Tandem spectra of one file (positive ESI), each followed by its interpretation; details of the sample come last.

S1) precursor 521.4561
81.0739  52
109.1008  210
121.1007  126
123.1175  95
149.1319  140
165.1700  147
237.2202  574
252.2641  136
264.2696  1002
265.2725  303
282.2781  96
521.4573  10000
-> By mass alone: 149.1319 C11H17+, 123.1175 C9H15+, 121.1007 C9H13+, 109.1008 C8H13+. RT 335 s.

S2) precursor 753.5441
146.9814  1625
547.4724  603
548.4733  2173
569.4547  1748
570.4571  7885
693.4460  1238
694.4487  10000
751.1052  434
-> Candidate ion formulas, none certain: C41H79NaO8P+ (score 0.13, explains 86%). RT 338 s.

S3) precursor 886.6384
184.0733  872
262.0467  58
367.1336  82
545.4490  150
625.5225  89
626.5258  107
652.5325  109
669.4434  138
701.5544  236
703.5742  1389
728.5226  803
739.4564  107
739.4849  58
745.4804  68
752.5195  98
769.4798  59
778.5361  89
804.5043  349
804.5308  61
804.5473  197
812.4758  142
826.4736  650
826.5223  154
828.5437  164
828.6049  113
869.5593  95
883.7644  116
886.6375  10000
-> Tentatively the lipid PC 44:8 (C52H88NO8P, [M+H]+). This scan alone may not settle the call. Estimated probability 0.67. RT 357 s.
Peak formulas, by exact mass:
184.0733 = C5H15NO4P+
262.0467 = C9H13NO6P+
367.1336 = C25H19O3+
625.5225 = C41H69O4+
669.4434 = C37H66O8P+
701.5544 = C47H73O4+
728.5226 = C40H75NO8P+
745.4804 = C43H70O8P+
752.5195 = C42H75NO8P+
778.5361 = C44H77NO8P+
804.5473 = C46H79NO8P+ (loss of C6H10)
886.6375 = precursor

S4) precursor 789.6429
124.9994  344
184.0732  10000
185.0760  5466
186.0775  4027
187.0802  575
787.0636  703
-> Best ion formula, uncertain: C44H90N2O7P+. This scan alone may not settle the call. Estimated probability 0.52. RT 411 s.
Peak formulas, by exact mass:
184.0732 = C5H15NO4P+

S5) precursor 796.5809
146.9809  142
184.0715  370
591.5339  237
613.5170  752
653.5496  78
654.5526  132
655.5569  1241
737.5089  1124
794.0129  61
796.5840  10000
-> Precursor loses C3H9N to 737.5089, C2H8NO4P to 655.5569. RT 429 s.

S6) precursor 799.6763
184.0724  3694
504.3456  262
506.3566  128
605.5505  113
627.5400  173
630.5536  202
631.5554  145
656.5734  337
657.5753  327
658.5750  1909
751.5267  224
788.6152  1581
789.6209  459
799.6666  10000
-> Tentatively the lipid SM 41:2;O2 (C46H91N2O6P, [M+H]+). Estimated probability 0.50. RT 442 s.
Peak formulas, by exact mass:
184.0724 = C5H15NO4P+
504.3456 = C26H51NO6P+
630.5536 = C37H77NO4P+
656.5734 = C39H79NO4P+
799.6666 = precursor

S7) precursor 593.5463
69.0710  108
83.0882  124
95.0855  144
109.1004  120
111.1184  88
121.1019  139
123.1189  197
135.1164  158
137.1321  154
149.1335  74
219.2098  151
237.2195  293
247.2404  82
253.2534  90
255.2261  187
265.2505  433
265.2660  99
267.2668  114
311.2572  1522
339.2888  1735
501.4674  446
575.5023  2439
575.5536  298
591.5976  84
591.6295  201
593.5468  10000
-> By mass alone: 137.1321 C10H17+, 135.1164 C10H15+, 121.1019 C9H13+, 95.0855 C7H11+. RT 450 s.

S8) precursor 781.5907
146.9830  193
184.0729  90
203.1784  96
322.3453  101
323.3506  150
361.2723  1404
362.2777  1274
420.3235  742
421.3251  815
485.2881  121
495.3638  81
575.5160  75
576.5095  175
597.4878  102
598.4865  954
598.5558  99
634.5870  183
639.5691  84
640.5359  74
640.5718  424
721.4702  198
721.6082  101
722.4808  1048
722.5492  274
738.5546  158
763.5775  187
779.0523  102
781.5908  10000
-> Best ion formula, uncertain: C45H83NO7P+. What was isolated is the M+1 isotope of that ion. Estimated probability 0.71. RT 474 s.

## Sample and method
Organism or sample type: Homo sapiens
Sample: genotype: GCKR P446L variant overexpression; method: QTOF positive mode; time: 24 h; strain: Huh7 Lok cell line; dose: 200 uM; treatment: oleic acid; material: cells; medium: delipidated serum DMEM
Title: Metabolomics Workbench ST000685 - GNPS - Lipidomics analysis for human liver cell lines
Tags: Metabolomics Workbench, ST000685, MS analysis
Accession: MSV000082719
